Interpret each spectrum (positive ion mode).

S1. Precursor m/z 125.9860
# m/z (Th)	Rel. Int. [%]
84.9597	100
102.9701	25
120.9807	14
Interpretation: Reads as calcium adduct ion (CaC3H4NO2+). It comes off at 3.8 min.

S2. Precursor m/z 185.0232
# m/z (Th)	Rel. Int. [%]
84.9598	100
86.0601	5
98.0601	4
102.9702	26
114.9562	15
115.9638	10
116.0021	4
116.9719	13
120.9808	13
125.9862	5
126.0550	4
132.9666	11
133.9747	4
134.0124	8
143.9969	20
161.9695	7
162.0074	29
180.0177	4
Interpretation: Reads as calcium adduct ion (CaC5H9N2O3+). It comes off at 3.8 min.

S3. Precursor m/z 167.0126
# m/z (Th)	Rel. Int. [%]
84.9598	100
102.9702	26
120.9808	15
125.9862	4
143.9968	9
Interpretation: Reads as inorganic or metal-containing ion. It comes off at 3.8 min.

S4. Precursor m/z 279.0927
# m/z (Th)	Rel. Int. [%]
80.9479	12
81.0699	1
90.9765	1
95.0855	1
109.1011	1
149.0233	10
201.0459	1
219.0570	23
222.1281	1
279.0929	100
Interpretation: Ion formula C18H16OP+; adduct and structure open. It comes off at 3.8 min.

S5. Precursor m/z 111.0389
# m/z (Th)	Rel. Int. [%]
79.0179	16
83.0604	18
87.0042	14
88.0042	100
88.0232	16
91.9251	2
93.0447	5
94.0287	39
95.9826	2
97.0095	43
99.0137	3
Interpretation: Formula: undetermined. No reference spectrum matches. It comes off at 4.0 min.

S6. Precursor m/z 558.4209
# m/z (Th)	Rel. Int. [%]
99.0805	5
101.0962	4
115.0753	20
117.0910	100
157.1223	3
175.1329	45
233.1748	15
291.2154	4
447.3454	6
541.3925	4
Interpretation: Tentatively PPG (9), CC(O)COC(C)COC(C)COC(C)COC(C)COC(C)COC(C)COC(C)COC(C)CO (C27H56O10, [M+NH4]+). Likely class: Organooxygen compounds. It comes off at 4.0 min.
Peak formulas, by exact mass: 99.0805 = C6H11O+; 115.0753 = C6H11O2+; 117.0910 = C6H13O2+; 175.1329 = C9H19O3+; 233.1748 = C12H25O4+; 291.2154 = C15H31O5+
Possible structures for C27H56O10 [M+NH4]+ (probability): 0.67 PPG (9), CC(O)COC(C)COC(C)COC(C)COC(C)COC(C)COC(C)COC(C)COC(C)CO; 0.33 not listed

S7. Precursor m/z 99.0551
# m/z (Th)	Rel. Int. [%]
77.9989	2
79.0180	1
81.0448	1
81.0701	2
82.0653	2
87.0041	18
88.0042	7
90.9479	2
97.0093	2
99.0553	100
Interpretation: Likely formula C4H6N2O ([M+H]+, ion C4H7N2O+). It comes off at 4.0 min.

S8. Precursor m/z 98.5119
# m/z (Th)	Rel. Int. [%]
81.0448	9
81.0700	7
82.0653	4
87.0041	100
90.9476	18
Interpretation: Formula: undetermined. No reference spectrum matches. It comes off at 4.1 min.

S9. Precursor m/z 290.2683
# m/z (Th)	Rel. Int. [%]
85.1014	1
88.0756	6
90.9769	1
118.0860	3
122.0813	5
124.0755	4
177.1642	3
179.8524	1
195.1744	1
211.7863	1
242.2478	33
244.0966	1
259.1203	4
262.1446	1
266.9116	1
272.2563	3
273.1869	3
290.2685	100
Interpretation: Likely formula C16H35NO3 ([M+H]+, ion C16H36NO3+). Likely class: Organonitrogen compounds. It comes off at 4.1 min.
Peak formulas, by exact mass: 88.0756 = C4H10NO+; 118.0860 = C5H12NO2+ (loss of C11H24O); 122.0813 = C4H12NO3+ (loss of C12H24); 177.1642 = C13H21+ (loss of C3H15NO3); 242.2478 = C15H32NO+ (loss of CH4O2); 290.2685 = C16H36NO3+ (precursor)
Possible structures for C16H35NO3 [M+H]+ (probability): 0.46 N,N-bis(2-hydroxyethyl)dodecan-1-amine oxide, CCCCCCCCCCCC[N+]([O-])(CCO)CCO; 0.54 not listed

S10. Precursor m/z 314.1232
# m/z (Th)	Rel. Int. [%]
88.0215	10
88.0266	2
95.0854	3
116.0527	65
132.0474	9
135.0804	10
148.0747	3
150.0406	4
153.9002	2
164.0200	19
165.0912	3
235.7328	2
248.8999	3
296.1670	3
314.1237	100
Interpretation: Tentative formulas, best first: C15H24NO2S2+ 0.09. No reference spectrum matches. It comes off at 4.1 min.

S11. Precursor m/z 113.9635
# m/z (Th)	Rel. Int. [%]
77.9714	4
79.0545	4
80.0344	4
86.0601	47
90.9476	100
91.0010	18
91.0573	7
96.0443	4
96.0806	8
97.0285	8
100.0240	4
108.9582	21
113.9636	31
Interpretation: Formula: undetermined. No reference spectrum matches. It comes off at 4.1 min.

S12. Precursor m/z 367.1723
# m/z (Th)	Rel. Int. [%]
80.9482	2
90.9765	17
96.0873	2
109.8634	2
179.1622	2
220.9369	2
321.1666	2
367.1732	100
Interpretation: Ion formula probably C17H28NaO7+. Another ion of the same compound would help confirm this. It comes off at 4.1 min.

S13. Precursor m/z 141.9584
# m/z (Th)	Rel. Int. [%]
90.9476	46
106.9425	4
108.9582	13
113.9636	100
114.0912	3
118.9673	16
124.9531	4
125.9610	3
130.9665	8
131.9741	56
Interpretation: Reads as inorganic or metal-containing ion. It comes off at 4.1 min.

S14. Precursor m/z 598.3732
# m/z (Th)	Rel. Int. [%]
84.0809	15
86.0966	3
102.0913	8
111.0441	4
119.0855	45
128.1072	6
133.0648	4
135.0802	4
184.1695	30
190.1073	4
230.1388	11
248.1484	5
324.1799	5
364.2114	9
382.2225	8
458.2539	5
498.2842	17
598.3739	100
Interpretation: Tentative formulas, best first: C35H52NO7+ 0.54. Under C35H52NO7+: fragment formulas: 498.2842 C29H40NO6+, 458.2539 C26H36NO6+, 382.2225 C20H32NO6+, 364.2114 C20H30NO5+, 324.1799 C17H26NO5+, 248.1484 C11H22NO5+, 230.1388 C11H20NO4+, 190.1073 C8H16NO4+, 184.1695 C11H22NO+, 135.0802 C9H11O+, 133.0648 C9H9O+, 128.1072 C7H14NO+, 119.0855 C9H11+, 111.0441 C6H7O2+, 102.0913 C5H12NO+, 86.0966 C5H12N+, 84.0809 C5H10N+. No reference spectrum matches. It comes off at 4.2 min.

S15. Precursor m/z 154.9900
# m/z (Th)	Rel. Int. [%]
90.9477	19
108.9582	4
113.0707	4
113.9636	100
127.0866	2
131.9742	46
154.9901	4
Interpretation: Reads as inorganic or metal-containing ion. It comes off at 4.2 min.

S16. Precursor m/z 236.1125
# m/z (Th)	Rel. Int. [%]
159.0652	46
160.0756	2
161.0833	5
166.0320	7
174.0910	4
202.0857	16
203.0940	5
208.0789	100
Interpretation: Ion formula C9H18NO6+; adduct and structure open. This scan alone may not settle the call. It comes off at 4.2 min.

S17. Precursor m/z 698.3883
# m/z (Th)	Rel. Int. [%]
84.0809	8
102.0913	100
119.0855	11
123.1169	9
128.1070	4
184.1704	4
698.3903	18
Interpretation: By mass alone: 123.1169 C9H15+, 119.0855 C9H11+, 84.0809 C5H10N+. Tentative formulas, best first: C39H56NO10+ 0.37. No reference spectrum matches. It comes off at 4.2 min.

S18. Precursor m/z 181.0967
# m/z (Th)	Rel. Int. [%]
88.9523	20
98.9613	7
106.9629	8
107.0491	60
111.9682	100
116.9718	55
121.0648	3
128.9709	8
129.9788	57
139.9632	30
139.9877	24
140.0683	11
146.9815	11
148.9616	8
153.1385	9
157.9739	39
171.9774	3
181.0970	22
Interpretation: Ion formula probably C9H13N2O2+. Much of the strong signal is not assigned to this ion. It comes off at 4.2 min.

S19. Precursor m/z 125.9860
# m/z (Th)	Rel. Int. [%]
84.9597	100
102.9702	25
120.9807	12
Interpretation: Reads as calcium adduct ion (CaC3H4NO2+). It comes off at 4.2 min.

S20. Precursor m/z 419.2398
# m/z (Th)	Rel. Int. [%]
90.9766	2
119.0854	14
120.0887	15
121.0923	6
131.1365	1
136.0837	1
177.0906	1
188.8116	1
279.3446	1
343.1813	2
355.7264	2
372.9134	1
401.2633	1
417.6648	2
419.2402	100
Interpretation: Ion formula probably C22H36NaO6+. This scan alone may not settle the call. It comes off at 4.3 min.

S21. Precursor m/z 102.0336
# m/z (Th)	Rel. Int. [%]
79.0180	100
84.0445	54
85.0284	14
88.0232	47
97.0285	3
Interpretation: Formula: undetermined. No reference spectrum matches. It comes off at 4.3 min.

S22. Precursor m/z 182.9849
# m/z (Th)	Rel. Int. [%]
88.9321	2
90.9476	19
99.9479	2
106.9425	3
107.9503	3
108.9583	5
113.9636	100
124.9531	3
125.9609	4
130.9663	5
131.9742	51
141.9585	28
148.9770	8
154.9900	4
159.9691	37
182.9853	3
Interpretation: Reads as iron adduct ion (FeC5H7N2O2+). It comes off at 4.4 min.

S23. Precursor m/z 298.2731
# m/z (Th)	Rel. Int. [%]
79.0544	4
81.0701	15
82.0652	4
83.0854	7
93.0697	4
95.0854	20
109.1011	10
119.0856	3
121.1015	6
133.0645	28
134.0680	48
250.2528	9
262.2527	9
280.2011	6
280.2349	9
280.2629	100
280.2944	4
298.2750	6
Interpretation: Likely formula C18H35NO2 ([M+H]+, ion C18H36NO2+). It comes off at 4.4 min.
Peak formulas, by exact mass: 81.0701 = C6H9+; 83.0854 = C6H11+; 93.0697 = C7H9+; 95.0854 = C7H11+; 109.1011 = C8H13+ (loss of C10H23NO2); 121.1015 = C9H13+ (loss of C9H23NO2); 250.2528 = C17H32N+ (loss of CH4O2); 262.2527 = C18H32N+ (loss of 2 H2O); 280.2629 = C18H34NO+ (loss of H2O); 298.2750 = C18H36NO2+ (precursor)

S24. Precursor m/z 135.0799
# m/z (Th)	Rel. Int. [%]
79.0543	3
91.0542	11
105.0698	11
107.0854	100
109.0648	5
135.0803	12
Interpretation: Likely formula C9H10O ([M+H]+, ion C9H11O+). Likely class: Benzene and substituted derivatives. It comes off at 4.4 min.
Peak formulas, by exact mass: 91.0542 = C7H7+ (loss of C2H4O); 105.0698 = C8H9+ (loss of CH2O); 107.0854 = C8H11+ (loss of CO); 109.0648 = C7H9O+ (loss of C2H2); 135.0803 = C9H11O+ (precursor)
Possible structures for C9H10O [M+H]+ (probability): 0.15 3,4-Dimethylbenzaldehyde, Cc1ccc(C=O)cc1C; 0.07 2,4-Dimethylbenzaldehyde, Cc1ccc(C=O)c(C)c1; 0.04 3,5-Dimethylbenzaldehyde, Cc1cc(C)cc(C=O)c1; 0.74 not listed

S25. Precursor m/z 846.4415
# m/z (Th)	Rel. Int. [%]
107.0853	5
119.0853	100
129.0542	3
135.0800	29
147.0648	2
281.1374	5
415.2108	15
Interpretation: Tentatively Dimethyldibenzylidene sorbitol, Cc1ccc(C2OC3COC(c4ccc(C)c(C)c4)OC3C(C(O)CO)O2)cc1C or a related isomer (C24H30O6, [2M+NH4]+). Another ion of the same compound would help confirm this. It comes off at 4.5 min.
Peak formulas, by exact mass: 107.0853 = C8H11+; 119.0853 = C9H11+; 135.0800 = C9H11O+; 281.1374 = C15H21O5+; 415.2108 = C24H31O6+

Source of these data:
Species: Homo sapiens
Acquired on: Q Exactive
This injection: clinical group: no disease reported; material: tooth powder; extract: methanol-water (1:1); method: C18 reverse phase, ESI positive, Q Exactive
Study: phase2 1000 teeth
Repository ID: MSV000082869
